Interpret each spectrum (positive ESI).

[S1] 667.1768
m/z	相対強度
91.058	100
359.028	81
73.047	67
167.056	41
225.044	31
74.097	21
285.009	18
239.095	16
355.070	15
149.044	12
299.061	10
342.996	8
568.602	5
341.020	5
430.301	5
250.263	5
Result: Likely siloxane background ion. Estimated probability 0.95. RT = 172 s

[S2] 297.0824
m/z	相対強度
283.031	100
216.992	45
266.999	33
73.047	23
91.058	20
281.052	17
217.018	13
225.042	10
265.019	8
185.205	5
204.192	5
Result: Probably not a sample metabolite as such: iron adduct ion, FeC10H25O4S+. Estimated probability 0.68. RT = 174 s

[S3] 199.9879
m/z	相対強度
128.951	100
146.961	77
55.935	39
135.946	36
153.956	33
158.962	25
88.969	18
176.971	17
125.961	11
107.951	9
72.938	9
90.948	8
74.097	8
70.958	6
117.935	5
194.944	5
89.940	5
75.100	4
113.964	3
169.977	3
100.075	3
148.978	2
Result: Likely inorganic or metal-containing ion. Estimated probability 0.80. RT = 175 s

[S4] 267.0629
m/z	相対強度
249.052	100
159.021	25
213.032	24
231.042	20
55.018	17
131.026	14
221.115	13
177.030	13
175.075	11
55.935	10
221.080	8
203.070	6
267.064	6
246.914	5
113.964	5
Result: Tentatively 3-[bis(2-carboxyethyl)phosphoryl]propanoic acid, O=C(O)CCP(=O)(CCC(=O)O)CCC(=O)O (C9H15O7P, [M+H]+). Class: Carboxylic acids and derivatives. Estimated probability 0.53. RT = 175 s.
Annotated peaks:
m/z 55.018 C3H3O+
m/z 159.021 C6H8O3P+ loss of C3H8O4
m/z 213.032 C9H10O4P+ loss of 3 H2O
m/z 231.042 C9H12O5P+ loss of 2 H2O
m/z 249.052 C9H14O6P+ loss of H2O
m/z 267.064 C9H16O7P+ (precursor)
Candidates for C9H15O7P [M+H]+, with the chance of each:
3-[bis(2-carboxyethyl)phosphoryl]propanoic acid, O=C(O)CCP(=O)(CCC(=O)O)CCC(=O)O, p=0.53
not listed, p=0.47

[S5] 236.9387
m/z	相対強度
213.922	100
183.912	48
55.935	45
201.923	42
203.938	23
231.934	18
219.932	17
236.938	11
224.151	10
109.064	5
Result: Likely inorganic or metal-containing ion. Estimated probability 0.80. RT = 175 s

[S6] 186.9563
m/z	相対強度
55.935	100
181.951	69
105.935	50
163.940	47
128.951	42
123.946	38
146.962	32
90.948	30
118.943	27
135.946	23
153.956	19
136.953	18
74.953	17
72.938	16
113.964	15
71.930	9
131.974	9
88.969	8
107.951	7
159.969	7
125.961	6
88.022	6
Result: Likely inorganic or metal-containing ion. Estimated probability 0.80. RT = 176 s

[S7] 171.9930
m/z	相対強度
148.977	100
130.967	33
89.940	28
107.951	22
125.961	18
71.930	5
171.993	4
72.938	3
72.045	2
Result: Likely inorganic or metal-containing ion. Estimated probability 0.80. RT = 177 s

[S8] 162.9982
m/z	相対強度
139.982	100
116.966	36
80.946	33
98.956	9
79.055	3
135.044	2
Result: Likely inorganic or metal-containing ion. Estimated probability 0.80. RT = 177 s

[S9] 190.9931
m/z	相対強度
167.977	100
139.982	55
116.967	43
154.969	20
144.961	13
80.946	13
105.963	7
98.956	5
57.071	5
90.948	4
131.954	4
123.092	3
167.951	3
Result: Likely inorganic or metal-containing ion. Estimated probability 0.80. RT = 177 s

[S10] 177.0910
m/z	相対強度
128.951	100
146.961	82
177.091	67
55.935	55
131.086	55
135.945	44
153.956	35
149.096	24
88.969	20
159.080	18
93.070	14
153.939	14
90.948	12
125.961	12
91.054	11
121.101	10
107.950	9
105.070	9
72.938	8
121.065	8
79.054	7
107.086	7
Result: Tentative composition C11H13O2+. Much of the strong signal is not assigned to this ion. RT = 179 s

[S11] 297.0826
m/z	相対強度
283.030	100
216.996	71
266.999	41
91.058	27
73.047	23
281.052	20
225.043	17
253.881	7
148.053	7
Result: Probably not a sample metabolite as such: iron adduct ion, FeC10H25O4S+. Estimated probability 0.68. RT = 180 s

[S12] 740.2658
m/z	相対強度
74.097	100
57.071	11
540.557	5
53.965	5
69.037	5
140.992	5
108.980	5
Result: Low-mass fragments fit 74.097 C4H12N+, 57.071 C4H9+. RT = 180 s

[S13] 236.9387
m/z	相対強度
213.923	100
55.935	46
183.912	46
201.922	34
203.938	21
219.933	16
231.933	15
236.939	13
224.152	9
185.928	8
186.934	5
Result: Likely inorganic or metal-containing ion. Estimated probability 0.80. RT = 181 s

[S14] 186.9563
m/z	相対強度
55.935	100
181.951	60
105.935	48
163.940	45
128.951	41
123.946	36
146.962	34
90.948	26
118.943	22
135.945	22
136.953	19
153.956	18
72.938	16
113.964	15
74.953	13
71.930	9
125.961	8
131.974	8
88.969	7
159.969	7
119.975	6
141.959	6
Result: Likely inorganic or metal-containing ion. Estimated probability 0.80. RT = 181 s

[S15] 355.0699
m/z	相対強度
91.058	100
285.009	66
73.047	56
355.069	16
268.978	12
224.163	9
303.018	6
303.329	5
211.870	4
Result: Likely siloxane background ion. Estimated probability 0.95. RT = 182 s

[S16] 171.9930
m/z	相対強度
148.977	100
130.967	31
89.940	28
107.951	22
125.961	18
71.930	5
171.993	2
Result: Likely inorganic or metal-containing ion. Estimated probability 0.80. RT = 182 s

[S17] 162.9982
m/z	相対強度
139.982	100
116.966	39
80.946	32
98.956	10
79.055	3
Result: Likely inorganic or metal-containing ion. Estimated probability 0.80. RT = 183 s

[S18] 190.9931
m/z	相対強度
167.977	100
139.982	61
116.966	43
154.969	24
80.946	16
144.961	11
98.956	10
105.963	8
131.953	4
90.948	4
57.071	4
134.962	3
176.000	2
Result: Likely inorganic or metal-containing ion. Estimated probability 0.80. RT = 183 s

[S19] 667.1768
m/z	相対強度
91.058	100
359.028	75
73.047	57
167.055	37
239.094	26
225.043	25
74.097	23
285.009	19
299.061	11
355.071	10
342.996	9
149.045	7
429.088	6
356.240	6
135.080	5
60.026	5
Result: Likely siloxane background ion. Estimated probability 0.95. RT = 183 s

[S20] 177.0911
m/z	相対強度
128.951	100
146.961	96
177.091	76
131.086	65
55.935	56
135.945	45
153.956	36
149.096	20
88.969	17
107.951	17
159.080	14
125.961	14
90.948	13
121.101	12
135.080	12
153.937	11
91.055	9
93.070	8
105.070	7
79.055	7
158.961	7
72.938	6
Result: Tentative composition C11H13O2+. Much of the strong signal is not assigned to this ion. RT = 185 s

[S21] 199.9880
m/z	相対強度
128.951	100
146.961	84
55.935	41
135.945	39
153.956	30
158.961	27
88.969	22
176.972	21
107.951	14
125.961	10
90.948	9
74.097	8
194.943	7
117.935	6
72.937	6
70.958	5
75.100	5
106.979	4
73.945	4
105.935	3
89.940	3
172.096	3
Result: Likely inorganic or metal-containing ion. Estimated probability 0.80. RT = 185 s

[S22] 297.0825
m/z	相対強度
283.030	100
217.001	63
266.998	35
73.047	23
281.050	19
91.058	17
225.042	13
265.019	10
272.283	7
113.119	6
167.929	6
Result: Probably not a sample metabolite as such: iron adduct ion, FeC10H25O4S+. Estimated probability 0.68. RT = 186 s

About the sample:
Instrument: Q Exactive
Run details: run type: blank; method: LC-MS/MS positive mode, Q Exactive
Data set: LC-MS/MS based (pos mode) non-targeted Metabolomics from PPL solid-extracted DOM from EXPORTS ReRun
